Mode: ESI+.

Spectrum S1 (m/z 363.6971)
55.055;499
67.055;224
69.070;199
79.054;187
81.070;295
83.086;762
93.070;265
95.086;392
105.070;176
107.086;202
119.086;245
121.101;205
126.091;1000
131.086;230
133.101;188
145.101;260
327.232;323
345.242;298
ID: Small ions: 145.101 C11H13+, 133.101 C10H13+, 131.086 C10H11+, 126.091 C7H12NO+, 119.086 C9H11+, 107.086 C8H11+, 105.070 C8H9+, 95.086 C7H11+, 93.070 C7H9+, 83.086 C6H11+, 81.070 C6H9+, 79.054 C6H7+, 69.070 C5H9+, 67.055 C5H7+. No formula scored well. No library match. Retention 300 s.

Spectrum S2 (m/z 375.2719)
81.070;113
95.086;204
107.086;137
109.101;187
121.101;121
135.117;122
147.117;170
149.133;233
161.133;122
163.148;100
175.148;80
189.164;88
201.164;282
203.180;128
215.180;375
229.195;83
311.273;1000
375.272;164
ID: Small ions: 163.148 C12H19+, 161.133 C12H17+, 149.133 C11H17+, 147.117 C11H15+, 135.117 C10H15+, 109.101 C8H13+, 107.086 C8H11+, 95.086 C7H11+, 81.070 C6H9+. Candidate ion formulas, none certain: C24H39OS+, score 0.47. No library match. Retention 304 s.

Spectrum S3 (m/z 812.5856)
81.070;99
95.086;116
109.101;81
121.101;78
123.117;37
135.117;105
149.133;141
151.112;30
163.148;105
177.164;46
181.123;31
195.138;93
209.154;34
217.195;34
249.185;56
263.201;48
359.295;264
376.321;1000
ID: Small ions: 163.148 C12H19+, 149.133 C11H17+, 135.117 C10H15+, 109.101 C8H13+, 95.086 C7H11+, 81.070 C6H9+. No formula scored well. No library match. Retention 306 s.

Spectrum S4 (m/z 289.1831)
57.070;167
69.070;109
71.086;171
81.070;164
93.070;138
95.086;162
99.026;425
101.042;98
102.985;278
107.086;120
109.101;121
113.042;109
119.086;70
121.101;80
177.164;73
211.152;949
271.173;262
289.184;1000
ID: Ion formula probably C15H29O3S+. Confidence 0.77. Retention 323 s.
Peak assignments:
289.184 precursor
271.173 C15H27O2S+ loss of H2O
211.152 C13H23S+ loss of C2H6O3
177.164 C13H21+
119.086 C9H11+
113.042 C6H9S+
109.101 C8H13+
107.086 C8H11+
102.985 C3H3O2S+
101.042 C5H9S+
99.026 C5H7S+
95.086 C7H11+
93.070 C7H9+
81.070 C6H9+
71.086 C5H11+
69.070 C5H9+
57.070 C4H9+

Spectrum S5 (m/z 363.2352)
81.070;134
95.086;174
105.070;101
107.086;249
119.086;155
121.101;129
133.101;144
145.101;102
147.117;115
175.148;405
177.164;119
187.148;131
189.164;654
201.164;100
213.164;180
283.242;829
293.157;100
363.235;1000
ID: Candidate ion formulas, none certain: C22H35O2S+, score 0.88. Assuming C22H35O2S+: fragment formulas: 293.157 C17H25O2S+, 283.242 C21H31+, 213.164 C16H21+, 201.164 C15H21+, 189.164 C14H21+, 187.148 C14H19+, 177.164 C13H21+, 175.148 C13H19+, 147.117 C11H15+, 145.101 C11H13+, 133.101 C10H13+, 119.086 C9H11+, 107.086 C8H11+, 105.070 C8H9+, 95.086 C7H11+, 81.070 C6H9+. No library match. Retention 315 s.

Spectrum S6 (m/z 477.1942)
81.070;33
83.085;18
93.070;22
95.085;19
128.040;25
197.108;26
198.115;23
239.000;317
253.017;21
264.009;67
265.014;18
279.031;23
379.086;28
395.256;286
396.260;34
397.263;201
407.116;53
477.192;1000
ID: Small ions: 95.085 C7H11+, 93.070 C7H9+, 83.085 C6H11+, 81.070 C6H9+. No formula scored well. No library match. Retention 324 s.

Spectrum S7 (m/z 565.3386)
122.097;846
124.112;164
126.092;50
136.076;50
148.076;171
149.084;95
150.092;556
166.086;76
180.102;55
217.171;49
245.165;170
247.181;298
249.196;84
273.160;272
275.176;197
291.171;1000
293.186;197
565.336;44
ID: Ion formula probably C32H45N4O5+. Confidence 0.74. Retention 308 s.
Peak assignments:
565.336 precursor
293.186 C16H25N2O3+
291.171 C16H23N2O3+
275.176 C16H23N2O2+
273.160 C16H21N2O2+
249.196 C15H25N2O+
247.181 C15H23N2O+
245.165 C15H21N2O+
217.171 C14H21N2+
180.102 C10H14NO2+
166.086 C9H12NO2+
150.092 C9H12NO+
148.076 C9H10NO+
136.076 C8H10NO+
126.092 C7H12NO+
124.112 C8H14N+
122.097 C8H12N+

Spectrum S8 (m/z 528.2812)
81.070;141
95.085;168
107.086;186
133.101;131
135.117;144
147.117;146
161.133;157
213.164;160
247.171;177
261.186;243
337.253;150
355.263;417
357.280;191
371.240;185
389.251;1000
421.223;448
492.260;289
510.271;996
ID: Precursor loses H2O to 510.271, 2 H2O to 492.260. Small ions: 161.133 C12H17+, 147.117 C11H15+, 135.117 C10H15+, 133.101 C10H13+, 107.086 C8H11+, 95.085 C7H11+, 81.070 C6H9+. No formula scored well. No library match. Retention 314 s.

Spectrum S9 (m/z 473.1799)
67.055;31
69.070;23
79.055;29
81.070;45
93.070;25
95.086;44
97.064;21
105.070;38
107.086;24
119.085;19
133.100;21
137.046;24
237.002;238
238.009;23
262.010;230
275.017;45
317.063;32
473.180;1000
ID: Small ions: 137.046 C5H5N4O+, 119.085 C9H11+, 107.086 C8H11+, 105.070 C8H9+, 97.064 C6H9O+, 95.086 C7H11+, 93.070 C7H9+, 81.070 C6H9+, 79.055 C6H7+, 69.070 C5H9+, 67.055 C5H7+. No formula scored well. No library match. Retention 313 s.

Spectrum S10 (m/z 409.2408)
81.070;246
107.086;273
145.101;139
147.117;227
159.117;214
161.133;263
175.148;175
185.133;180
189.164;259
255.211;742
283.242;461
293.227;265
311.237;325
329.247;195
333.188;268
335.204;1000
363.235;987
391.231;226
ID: C23H37O4S+; most likely C23H36O4S as [M+H]+. No structure assigned. Likely class: Steroids and steroid derivatives. Confidence 0.88. Retention 315 s.
Peak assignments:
391.231 C23H35O3S+ loss of H2O
363.235 C22H35O2S+ loss of CH2O2
335.204 C20H31O2S+ loss of C3H6O2
333.188 C20H29O2S+ loss of C3H8O2
329.247 C22H33O2+ loss of CH4O2S
311.237 C22H31O+ loss of CH6O3S
293.227 C22H29+
283.242 C21H31+
255.211 C19H27+
189.164 C14H21+
185.133 C14H17+
175.148 C13H19+
161.133 C12H17+
159.117 C12H15+
147.117 C11H15+
145.101 C11H13+
107.086 C8H11+
81.070 C6H9+

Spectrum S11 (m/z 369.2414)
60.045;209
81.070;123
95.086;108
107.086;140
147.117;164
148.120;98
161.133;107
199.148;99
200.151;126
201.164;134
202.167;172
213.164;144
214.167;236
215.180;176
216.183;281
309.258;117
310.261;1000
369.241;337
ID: Ion formula probably C24H33O3+. A better scan would help confirm this. Retention 318 s.

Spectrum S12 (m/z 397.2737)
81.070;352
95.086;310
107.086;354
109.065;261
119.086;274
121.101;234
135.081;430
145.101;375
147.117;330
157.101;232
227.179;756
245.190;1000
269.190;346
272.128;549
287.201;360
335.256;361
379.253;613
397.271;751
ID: Small ions: 157.101 C12H13+, 147.117 C11H15+, 145.101 C11H13+, 135.081 C9H11O+, 119.086 C9H11+, 109.065 C7H9O+, 107.086 C8H11+, 95.086 C7H11+, 81.070 C6H9+. No formula scored well. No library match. Retention 297 s.

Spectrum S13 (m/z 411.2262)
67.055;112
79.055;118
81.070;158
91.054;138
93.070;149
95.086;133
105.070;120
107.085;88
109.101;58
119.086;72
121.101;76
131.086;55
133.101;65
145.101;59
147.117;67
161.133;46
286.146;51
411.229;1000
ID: Small ions: 147.117 C11H15+, 145.101 C11H13+, 133.101 C10H13+, 131.086 C10H11+, 119.086 C9H11+, 109.101 C8H13+, 107.085 C8H11+, 105.070 C8H9+, 95.086 C7H11+, 93.070 C7H9+, 91.054 C7H7+, 81.070 C6H9+, 79.055 C6H7+, 67.055 C5H7+. No formula scored well. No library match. Retention 302 s.

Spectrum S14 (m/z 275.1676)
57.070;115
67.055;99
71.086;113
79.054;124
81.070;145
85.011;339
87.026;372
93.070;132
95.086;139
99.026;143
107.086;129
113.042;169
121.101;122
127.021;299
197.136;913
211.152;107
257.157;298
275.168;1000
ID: Ion formula probably C14H27O3S+. Confidence 0.90. Retention 307 s.
Peak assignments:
275.168 precursor
257.157 C14H25O2S+ loss of H2O
211.152 C13H23S+ loss of CH2O2 + H2O
197.136 C12H21S+ loss of C2H6O3
127.021 C6H7OS+
113.042 C6H9S+
107.086 C8H11+
99.026 C5H7S+
95.086 C7H11+
93.070 C7H9+
87.026 C4H7S+
85.011 C4H5S+
81.070 C6H9+
79.054 C6H7+
71.086 C5H11+
67.055 C5H7+
57.070 C4H9+

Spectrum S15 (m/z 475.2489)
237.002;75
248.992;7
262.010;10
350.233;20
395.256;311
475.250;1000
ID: Ion formula probably C25H40NaO5S+. This ion alone may not settle the call. Confidence 0.72. Retention 325 s.
Peak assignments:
475.250 precursor
395.256 C24H36NaO3+ loss of CH4O2S

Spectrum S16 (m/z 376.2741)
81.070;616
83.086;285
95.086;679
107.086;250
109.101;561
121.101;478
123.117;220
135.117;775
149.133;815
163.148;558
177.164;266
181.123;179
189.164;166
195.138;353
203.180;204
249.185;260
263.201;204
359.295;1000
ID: Small ions: 163.148 C12H19+, 149.133 C11H17+, 135.117 C10H15+, 123.117 C9H15+, 109.101 C8H13+, 107.086 C8H11+, 95.086 C7H11+, 83.086 C6H11+, 81.070 C6H9+. No formula scored well. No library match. Retention 304 s.

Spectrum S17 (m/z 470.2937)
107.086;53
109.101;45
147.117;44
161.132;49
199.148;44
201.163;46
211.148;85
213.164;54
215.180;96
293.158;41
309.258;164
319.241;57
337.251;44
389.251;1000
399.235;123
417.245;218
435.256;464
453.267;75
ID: C25H44NO5S+; most likely C25H40O5S as [M+NH4]+. No structure assigned. Confidence 0.73. Retention 325 s.
Peak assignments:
453.267 C25H41O5S+ loss of NH3
435.256 C25H39O4S+ loss of H2O + NH3
417.245 C25H37O3S+ loss of 2 H2O + NH3
399.235 C25H35O2S+ loss of H9NO3
389.251 C24H37O2S+ loss of CH7NO3
319.241 C24H31+
309.258 C23H33+
293.158 C17H25O2S+
215.180 C16H23+
213.164 C16H21+
211.148 C16H19+
201.163 C15H21+
199.148 C15H19+
161.132 C12H17+
147.117 C11H15+
109.101 C8H13+
107.086 C8H11+

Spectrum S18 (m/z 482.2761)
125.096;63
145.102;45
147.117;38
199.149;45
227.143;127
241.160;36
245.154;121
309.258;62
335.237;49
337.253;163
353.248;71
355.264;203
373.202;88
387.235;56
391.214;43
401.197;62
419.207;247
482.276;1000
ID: Candidate ion formulas, none certain: C25H40NO8+, score 0.79. Assuming C25H40NO8+: fragments: 419.207 C23H31O7+, 401.197 C23H29O6+, 373.202 C22H29O5+, 355.264 C24H35O2+, 353.248 C24H33O2+, 337.253 C24H33O+, 335.237 C24H31O+, 309.258 C23H33+, 245.154 C16H21O2+, 227.143 C16H19O+, 199.149 C15H19+, 147.117 C11H15+, 145.102 C11H13+, 125.096 C8H13O+. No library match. Retention 307 s.

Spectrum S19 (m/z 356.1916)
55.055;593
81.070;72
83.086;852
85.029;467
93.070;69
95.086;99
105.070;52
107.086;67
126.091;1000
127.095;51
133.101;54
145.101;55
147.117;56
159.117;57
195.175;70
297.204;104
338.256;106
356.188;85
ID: Small ions: 147.117 C11H15+, 145.101 C11H13+, 133.101 C10H13+, 126.091 C7H12NO+, 107.086 C8H11+, 105.070 C8H9+, 95.086 C7H11+, 93.070 C7H9+, 85.029 C4H5O2+, 83.086 C6H11+, 81.070 C6H9+. No formula scored well. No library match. Retention 321 s.

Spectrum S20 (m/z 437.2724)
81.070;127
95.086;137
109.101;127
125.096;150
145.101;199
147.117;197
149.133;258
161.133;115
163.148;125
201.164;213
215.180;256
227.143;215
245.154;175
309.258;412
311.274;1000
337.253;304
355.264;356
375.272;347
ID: Candidate ion formulas, none certain: C25H41O4S+, score 0.57. Assuming C25H41O4S+: main product ions: 375.272 C24H39OS+, 355.264 C24H35O2+, 337.253 C24H33O+, 311.274 C23H35+, 309.258 C23H33+, 245.154 C16H21O2+, 227.143 C16H19O+, 215.180 C16H23+, 201.164 C15H21+, 163.148 C12H19+, 161.133 C12H17+, 149.133 C11H17+, 147.117 C11H15+, 145.101 C11H13+, 125.096 C8H13O+, 109.101 C8H13+, 95.086 C7H11+, 81.070 C6H9+. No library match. Retention 302 s.

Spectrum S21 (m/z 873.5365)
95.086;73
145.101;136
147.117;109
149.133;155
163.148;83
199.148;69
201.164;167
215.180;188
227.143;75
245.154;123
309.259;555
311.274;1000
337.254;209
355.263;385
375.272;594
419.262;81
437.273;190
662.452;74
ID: Small ions: 163.148 C12H19+, 149.133 C11H17+, 147.117 C11H15+, 145.101 C11H13+, 95.086 C7H11+. No formula scored well. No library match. Retention 306 s.

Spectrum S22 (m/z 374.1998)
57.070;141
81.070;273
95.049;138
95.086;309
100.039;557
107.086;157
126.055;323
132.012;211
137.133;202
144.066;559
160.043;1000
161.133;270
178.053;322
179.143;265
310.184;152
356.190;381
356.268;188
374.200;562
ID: Ion formula probably C18H32NO5S+. Confidence 0.78. Retention 320 s.
Peak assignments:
374.200 precursor
356.190 C18H30NO4S+ loss of H2O
310.184 C17H28NO2S+ loss of CH2O2 + H2O
179.143 C12H19O+
178.053 C6H12NO3S+
161.133 C12H17+
160.043 C6H10NO2S+
144.066 C6H10NO3+
137.133 C10H17+
132.012 C4H6NO2S+
126.055 C6H8NO2+
107.086 C8H11+
100.039 C4H6NO2+
95.086 C7H11+
95.049 C6H7O+
81.070 C6H9+
57.070 C4H9+

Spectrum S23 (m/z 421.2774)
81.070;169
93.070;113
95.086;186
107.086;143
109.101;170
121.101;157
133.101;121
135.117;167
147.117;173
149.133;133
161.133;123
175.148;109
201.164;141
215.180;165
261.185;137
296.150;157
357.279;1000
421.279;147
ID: Candidate ion formulas, none certain: C25H41O3S+, score 0.66. Assuming C25H41O3S+: assigned ions: 357.279 C24H37O2+, 261.185 C17H25O2+, 215.180 C16H23+, 201.164 C15H21+, 175.148 C13H19+, 161.133 C12H17+, 149.133 C11H17+, 147.117 C11H15+, 135.117 C10H15+, 133.101 C10H13+, 109.101 C8H13+, 107.086 C8H11+, 95.086 C7H11+, 93.070 C7H9+, 81.070 C6H9+. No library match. Retention 308 s.

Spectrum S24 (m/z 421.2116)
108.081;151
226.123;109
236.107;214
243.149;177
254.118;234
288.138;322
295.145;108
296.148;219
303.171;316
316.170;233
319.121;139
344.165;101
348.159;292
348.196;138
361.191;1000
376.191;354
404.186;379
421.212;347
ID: Ion formula probably C25H29N2O4+. Confidence 0.70. Retention 314 s.
Peak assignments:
421.212 precursor
404.186 C25H26NO4+ loss of NH3
376.191 C24H26NO3+ loss of CH3NO
361.191 C23H25N2O2+ loss of C2H4O2
348.196 C23H26NO2+ loss of C2H3NO2
348.159 C22H22NO3+ loss of C3H7NO
344.165 C23H22NO2+ loss of C2H7NO2
319.121 C20H17NO3+•
316.170 C22H22NO+
303.171 C17H23N2O3+
295.145 C18H19N2O2+
288.138 C20H18NO+
254.118 C16H16NO2+
243.149 C15H19N2O+
236.107 C16H14NO+
226.123 C15H16NO+
108.081 C7H10N+

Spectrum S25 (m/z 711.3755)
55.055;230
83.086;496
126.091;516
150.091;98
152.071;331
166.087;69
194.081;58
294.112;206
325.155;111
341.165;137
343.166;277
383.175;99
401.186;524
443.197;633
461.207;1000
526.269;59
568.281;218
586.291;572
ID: Small ions: 166.087 C9H12NO2+, 152.071 C8H10NO2+, 150.091 C9H12NO+, 126.091 C7H12NO+, 83.086 C6H11+. No formula scored well. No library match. Retention 320 s.

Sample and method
Source given for the study: environmental samples
Acquired on: Q Exactive
Preparation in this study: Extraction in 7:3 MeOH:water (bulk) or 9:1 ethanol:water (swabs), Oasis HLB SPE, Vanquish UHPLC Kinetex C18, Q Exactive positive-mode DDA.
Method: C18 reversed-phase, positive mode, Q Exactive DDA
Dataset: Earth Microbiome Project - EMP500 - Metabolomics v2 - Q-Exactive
